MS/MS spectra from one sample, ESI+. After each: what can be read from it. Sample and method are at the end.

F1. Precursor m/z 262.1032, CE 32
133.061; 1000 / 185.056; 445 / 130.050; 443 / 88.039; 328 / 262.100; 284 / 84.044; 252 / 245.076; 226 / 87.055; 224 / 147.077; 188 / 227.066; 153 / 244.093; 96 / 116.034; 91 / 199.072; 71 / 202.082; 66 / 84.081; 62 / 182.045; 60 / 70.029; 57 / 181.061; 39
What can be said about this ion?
Tentatively NC(=O)CCC(NC(=O)CC(N)C(=O)O)C(=O)O or a related isomer (C9H15N3O6, [M+H]+). tR 39 s.
Chance of each structure for C9H15N3O6 [M+H]+: NC(=O)CCC(NC(=O)CC(N)C(=O)O)C(=O)O: 0.27 | aspartylglutamine, NC(=O)CCC(NC(=O)C(N)CC(=O)O)C(=O)O: 0.12 | gamma-Glutamylasparagine, NC(=O)CC(NC(=O)CCC(N)C(=O)O)C(=O)O: 0.06 | other: 0.55
Annotated peaks: 70.029: C3H4NO+ | 84.044: C4H6NO+ | 84.081: C5H10N+ | 87.055: C3H7N2O+ | 88.039: C3H6NO2+ | 116.034: C4H6NO3+ | 130.050: C5H8NO3+ | 133.061: C4H9N2O3+ | 147.077: C5H11N2O3+ | 182.045: C8H8NO4+ (CH8N2O2 lost) | 185.056: C7H9N2O4+ (C2H7NO2 lost) | 199.072: C8H11N2O4+ (CH5NO2 lost) | 202.082: C7H12N3O4+ (C2H4O2 lost) | 227.066: C9H11N2O5+ (H2O + NH3 lost) | 244.093: C9H14N3O5+ (H2O lost)

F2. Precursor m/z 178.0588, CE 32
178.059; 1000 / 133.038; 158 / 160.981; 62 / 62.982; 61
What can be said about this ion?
[M+Na]+ of C6H9N3O2, probably histidine, NC(Cc1c[nH]cn1)C(=O)O. Class: Carboxylic acids and derivatives. tR 37 s.
Chance of each structure for C6H9N3O2 [M+Na]+: histidine, NC(Cc1c[nH]cn1)C(=O)O: 0.79 | NC(Cc1cn2n1C2)C(=O)O: 0.03 | 2-amino-3-(1H-pyrazol-5-yl)propanoic acid, NC(Cc1ccn[nH]1)C(=O)O: 0.03 | other: 0.15
Annotated peaks: 133.038: C5H6N2NaO+ (CH3NO lost) | 178.059: C6H9N3NaO2+ (precursor)

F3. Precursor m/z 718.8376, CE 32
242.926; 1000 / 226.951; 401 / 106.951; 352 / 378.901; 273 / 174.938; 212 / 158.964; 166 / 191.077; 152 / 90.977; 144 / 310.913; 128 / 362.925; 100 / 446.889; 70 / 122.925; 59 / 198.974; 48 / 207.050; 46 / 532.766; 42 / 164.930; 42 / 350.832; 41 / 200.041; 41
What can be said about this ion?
Probably not a sample metabolite as such: salt cluster ion, C10H10O20Na10K+. tR 35 s.

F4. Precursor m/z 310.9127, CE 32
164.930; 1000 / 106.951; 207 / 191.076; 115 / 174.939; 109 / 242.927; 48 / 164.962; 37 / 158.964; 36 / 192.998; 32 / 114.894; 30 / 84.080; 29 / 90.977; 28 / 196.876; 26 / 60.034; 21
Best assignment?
Likely inorganic or metal-containing ion. tR 36 s.

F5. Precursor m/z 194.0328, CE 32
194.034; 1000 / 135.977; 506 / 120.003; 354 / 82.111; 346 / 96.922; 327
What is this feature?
Likely inorganic or metal-containing ion. A better scan would help confirm this. tR 36 s.

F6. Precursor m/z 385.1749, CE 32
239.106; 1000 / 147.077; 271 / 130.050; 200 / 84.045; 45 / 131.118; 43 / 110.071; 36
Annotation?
Small ions: 147.077 C5H11N2O3+, 130.050 C5H8NO3+. Ranked ion formulas (unconfirmed): C15H26N6O4P+ (100% of fragment height). tR 38 s.

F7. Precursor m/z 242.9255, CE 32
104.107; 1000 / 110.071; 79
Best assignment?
Likely inorganic or metal-containing ion. A better scan would help confirm this. tR 37 s.

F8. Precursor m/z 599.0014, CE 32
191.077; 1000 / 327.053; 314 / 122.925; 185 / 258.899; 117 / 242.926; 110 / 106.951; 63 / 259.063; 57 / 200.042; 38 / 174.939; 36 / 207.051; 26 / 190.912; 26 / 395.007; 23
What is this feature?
Likely inorganic or metal-containing ion. A better scan would help confirm this. tR 35 s.

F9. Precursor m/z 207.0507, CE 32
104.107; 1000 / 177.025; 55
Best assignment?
Ion formula probably C6H13KN2NaO2+. Another ion of the same compound would help confirm this. Some main peaks are unassigned, so the spectrum may be mixed. The spectrum may be mixed. tR 37 s.

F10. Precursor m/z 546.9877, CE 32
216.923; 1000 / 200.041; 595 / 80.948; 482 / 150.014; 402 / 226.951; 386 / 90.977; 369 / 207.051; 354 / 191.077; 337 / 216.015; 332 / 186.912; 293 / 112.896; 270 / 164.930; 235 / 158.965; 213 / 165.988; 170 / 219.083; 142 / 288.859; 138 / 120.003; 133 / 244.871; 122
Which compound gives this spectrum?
Likely inorganic or metal-containing ion. tR 36 s.

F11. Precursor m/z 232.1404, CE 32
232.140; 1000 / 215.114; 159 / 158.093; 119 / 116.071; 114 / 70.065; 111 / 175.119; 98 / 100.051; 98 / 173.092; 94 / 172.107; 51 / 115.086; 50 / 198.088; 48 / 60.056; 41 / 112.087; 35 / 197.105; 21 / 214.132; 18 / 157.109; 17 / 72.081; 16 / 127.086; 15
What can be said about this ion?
Tentatively Gly-Arg, N=C(N)NCCCC(NC(=O)CN)C(=O)O or a related isomer (C8H17N5O3, [M+H]+). Class: Carboxylic acids and derivatives. tR 37 s.
Chance of each structure for C8H17N5O3 [M+H]+: Gly-Arg, N=C(N)NCCCC(NC(=O)CN)C(=O)O: 0.63 | Arginylglycine, N=C(N)NCCCC(N)C(=O)NCC(=O)O: 0.03 | other: 0.34
Annotated peaks: 70.065: C4H8N+ | 72.081: C4H10N+ | 100.051: C3H6N3O+ | 112.087: C5H10N3+ | 115.086: C5H11N2O+ | 116.071: C5H10NO2+ | 127.086: C6H11N2O+ | 157.109: C6H13N4O+ (C2H5NO2 lost) | 158.093: C6H12N3O2+ (C2H6N2O lost) | 172.107: C7H14N3O2+ (CH4N2O lost) | 173.092: C7H13N2O3+ (CH5N3 lost) | 175.119: C6H15N4O2+ (C2H3NO lost) | 215.114: C8H15N4O3+ (NH3 lost) | 232.140: C8H18N5O3+ (precursor)

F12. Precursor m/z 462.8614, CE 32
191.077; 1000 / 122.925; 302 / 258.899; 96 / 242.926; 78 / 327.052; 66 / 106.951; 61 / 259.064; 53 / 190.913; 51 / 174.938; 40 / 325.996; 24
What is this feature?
Probably not a sample metabolite as such: salt cluster ion, C6O6F9Na2K2+. The spectrum may be mixed. tR 35 s.

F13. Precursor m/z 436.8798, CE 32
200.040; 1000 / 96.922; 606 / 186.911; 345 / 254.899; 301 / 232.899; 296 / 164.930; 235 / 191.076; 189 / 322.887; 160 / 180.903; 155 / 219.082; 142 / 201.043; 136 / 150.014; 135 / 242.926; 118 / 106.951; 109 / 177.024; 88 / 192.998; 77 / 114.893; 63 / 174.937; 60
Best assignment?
Likely inorganic or metal-containing ion. tR 36 s.

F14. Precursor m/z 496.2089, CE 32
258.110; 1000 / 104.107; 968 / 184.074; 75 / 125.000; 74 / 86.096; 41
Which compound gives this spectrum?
Ranked ion formulas (unconfirmed): C24H35NO8P+ (97% of fragment height). Assuming C24H35NO8P+: fragment formulas: 258.110 C8H21NO6P+, 184.074 C5H15NO4P+, 125.000 C2H6O4P+, 104.107 C5H14NO+, 86.096 C5H12N+. tR 38 s.

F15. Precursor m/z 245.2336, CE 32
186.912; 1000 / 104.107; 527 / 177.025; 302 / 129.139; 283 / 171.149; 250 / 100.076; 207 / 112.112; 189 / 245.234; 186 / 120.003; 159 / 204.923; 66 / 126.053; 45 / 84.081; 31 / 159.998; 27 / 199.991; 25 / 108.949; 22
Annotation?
Composition C12H29N4O+; not identified further. The spectrum may be mixed. tR 36 s.

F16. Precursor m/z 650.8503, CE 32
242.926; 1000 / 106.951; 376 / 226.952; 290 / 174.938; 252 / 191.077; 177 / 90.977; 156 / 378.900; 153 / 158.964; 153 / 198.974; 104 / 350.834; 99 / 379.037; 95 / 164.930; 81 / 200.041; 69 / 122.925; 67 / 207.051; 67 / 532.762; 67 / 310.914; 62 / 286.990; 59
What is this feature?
Likely inorganic or metal-containing ion. tR 35 s.

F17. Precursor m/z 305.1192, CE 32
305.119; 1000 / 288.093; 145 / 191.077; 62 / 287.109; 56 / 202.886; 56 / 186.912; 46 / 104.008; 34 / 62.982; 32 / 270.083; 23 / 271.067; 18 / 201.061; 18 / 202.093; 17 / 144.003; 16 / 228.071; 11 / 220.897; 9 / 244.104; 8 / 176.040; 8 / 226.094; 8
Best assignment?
Neutral losses: NH3 to 288.093, H2O to 287.109, H2O + NH3 to 270.083. tR 35 s.

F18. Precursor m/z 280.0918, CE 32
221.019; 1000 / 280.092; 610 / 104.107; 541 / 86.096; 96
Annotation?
[M+Na]+ of C8H20NO6P, probably Glycero-3-phosphocholine, C[N+](C)(C)CCOP(=O)([O-])OCC(O)CO. tR 39 s.
Chance of each structure for C8H20NO6P [M+Na]+: Glycero-3-phosphocholine, C[N+](C)(C)CCOP(=O)([O-])OCC(O)CO: 0.80 | other: 0.20
Annotated peaks: 86.096: C5H12N+ | 104.107: C5H14NO+ choline | 221.019: C5H11NaO6P+ (piece *CCOP(=O)([O-])OCC(O)CO) | 280.092: C8H20NNaO6P+ (precursor)

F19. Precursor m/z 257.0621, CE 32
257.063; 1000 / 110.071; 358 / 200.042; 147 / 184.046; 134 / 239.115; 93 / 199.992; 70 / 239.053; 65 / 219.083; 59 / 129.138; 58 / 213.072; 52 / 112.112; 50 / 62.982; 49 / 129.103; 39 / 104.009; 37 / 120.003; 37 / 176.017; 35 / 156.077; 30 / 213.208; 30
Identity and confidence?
Neutral losses: H2O to 239.053, CO2 to 213.072. tR 36 s.

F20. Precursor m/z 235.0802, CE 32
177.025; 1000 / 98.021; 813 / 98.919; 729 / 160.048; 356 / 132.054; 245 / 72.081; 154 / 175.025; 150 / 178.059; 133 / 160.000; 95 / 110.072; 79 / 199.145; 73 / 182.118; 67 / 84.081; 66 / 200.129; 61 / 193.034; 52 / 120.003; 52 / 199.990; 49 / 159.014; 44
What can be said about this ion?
Composition C8H12N4NaO3+; not identified further. Class: Carboxylic acids and derivatives. Another ion of the same compound would help confirm this. The spectrum may be mixed. tR 36 s.
Annotated peaks: 72.081: C4H10N+ | 84.081: C5H10N+ | 98.021: C2H5NNaO2+ | 110.072: C5H8N3+ | 132.054: C5H7N3Na+ | 160.048: C6H7N3NaO+ (C2H5NO2 lost) | 175.025: C7H6NNaO3+• | 178.059: C6H9N3NaO2+ (C2H3NO lost) | 193.034: C5H6N4NaO3+ (C3H6 lost)

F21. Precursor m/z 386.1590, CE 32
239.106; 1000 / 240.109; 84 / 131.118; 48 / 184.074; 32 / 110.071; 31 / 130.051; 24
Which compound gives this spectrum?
No annotation. tR 39 s.

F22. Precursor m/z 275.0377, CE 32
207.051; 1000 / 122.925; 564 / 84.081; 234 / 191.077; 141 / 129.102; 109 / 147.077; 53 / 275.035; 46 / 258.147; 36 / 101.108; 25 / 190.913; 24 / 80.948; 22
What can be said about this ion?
No annotation. tR 35 s.

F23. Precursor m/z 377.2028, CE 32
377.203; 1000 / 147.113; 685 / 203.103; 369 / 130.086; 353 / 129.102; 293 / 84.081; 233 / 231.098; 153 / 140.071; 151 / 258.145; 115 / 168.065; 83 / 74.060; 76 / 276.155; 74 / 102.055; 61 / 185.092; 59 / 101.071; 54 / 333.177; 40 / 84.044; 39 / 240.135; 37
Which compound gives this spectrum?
Small ions: 168.065 C8H10NO3+, 147.113 C6H15N2O2+, 140.071 C7H10NO2+, 130.086 C6H12NO2+, 129.102 C6H13N2O+, 102.055 C4H8NO2+, 101.071 C4H9N2O+, 84.081 C5H10N+, 84.044 C4H6NO+, 74.060 C3H8NO+. Possible markers: 84.081 (lysine or pipecolate immonium). tR 38 s.

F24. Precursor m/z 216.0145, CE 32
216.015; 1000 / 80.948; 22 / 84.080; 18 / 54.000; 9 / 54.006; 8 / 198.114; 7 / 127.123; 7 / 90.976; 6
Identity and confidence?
Likely inorganic or metal-containing ion. A better scan would help confirm this. tR 35 s.

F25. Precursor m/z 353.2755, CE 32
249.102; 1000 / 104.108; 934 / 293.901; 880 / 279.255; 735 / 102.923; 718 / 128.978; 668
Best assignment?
Ion formula probably C15H37N4O5+. Another ion of the same compound would help confirm this. Some main peaks are unassigned, so the spectrum may be mixed. tR 38 s.

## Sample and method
Species: Homo sapiens
MS platform: Thermo Q Exactive HF-X Orbitrap
Material: seminal plasma
Clinical group: normal semen quality
Birth outcome: Not-live birth
This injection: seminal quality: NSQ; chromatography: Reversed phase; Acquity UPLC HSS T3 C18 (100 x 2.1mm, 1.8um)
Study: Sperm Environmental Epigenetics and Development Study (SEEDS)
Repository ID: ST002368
